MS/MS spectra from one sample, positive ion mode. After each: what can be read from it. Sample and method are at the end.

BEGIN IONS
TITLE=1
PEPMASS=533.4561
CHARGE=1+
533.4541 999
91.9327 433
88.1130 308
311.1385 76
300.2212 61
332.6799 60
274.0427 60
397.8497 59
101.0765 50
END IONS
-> The ion is C32H62NaO4+. This ion alone may not settle the call. It comes off at 0.1 min.

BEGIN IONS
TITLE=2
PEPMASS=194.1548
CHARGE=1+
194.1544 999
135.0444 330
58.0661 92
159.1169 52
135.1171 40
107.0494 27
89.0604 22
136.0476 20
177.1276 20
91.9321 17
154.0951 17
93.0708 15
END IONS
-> Likely formula C12H19NO ([M+H]+, ion C12H20NO+). It comes off at 0.2 min.

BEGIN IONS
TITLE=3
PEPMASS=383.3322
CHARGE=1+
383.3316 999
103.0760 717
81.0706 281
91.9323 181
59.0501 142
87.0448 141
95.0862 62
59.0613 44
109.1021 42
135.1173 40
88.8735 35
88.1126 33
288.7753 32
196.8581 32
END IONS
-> Low-mass fragments fit 135.1173 C10H15+, 109.1021 C8H13+, 95.0862 C7H11+, 87.0448 C4H7O2+, 81.0706 C6H9+, 59.0613 C2H7N2+, 59.0501 C3H7O+. No formula scored well. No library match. It comes off at 0.2 min.

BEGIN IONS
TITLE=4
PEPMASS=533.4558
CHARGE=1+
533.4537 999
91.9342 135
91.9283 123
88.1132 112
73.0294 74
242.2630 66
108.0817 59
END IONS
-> The ion is C32H62NaO4+. This ion alone may not settle the call. It comes off at 0.2 min.

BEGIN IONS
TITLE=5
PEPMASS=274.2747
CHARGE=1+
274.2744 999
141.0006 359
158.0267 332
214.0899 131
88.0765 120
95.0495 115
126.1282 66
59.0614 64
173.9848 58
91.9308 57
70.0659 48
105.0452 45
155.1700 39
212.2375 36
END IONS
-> The ion is C16H36NO2+. It comes off at 0.3 min.

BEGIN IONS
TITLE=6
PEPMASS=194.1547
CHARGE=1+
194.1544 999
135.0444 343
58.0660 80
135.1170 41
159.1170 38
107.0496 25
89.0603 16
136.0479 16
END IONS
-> Likely formula C12H19NO ([M+H]+, ion C12H20NO+). It comes off at 0.4 min.

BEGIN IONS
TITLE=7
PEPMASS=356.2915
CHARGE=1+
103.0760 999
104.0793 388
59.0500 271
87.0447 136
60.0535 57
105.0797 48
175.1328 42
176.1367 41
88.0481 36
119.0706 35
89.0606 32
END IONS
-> Low-mass fragments fit 87.0447 C4H7O2+, 59.0500 C3H7O+. No formula scored well. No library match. It comes off at 0.4 min.

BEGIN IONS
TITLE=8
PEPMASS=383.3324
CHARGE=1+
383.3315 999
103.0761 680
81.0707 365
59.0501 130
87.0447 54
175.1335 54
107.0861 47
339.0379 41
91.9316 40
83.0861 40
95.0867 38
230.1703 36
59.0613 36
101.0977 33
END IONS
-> Tentative composition C27H43O+. This spectrum alone may not be enough to confirm it. It comes off at 0.5 min.

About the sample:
Organism: Homo sapiens
Mass spectrometer: Q-Exactive
Preparation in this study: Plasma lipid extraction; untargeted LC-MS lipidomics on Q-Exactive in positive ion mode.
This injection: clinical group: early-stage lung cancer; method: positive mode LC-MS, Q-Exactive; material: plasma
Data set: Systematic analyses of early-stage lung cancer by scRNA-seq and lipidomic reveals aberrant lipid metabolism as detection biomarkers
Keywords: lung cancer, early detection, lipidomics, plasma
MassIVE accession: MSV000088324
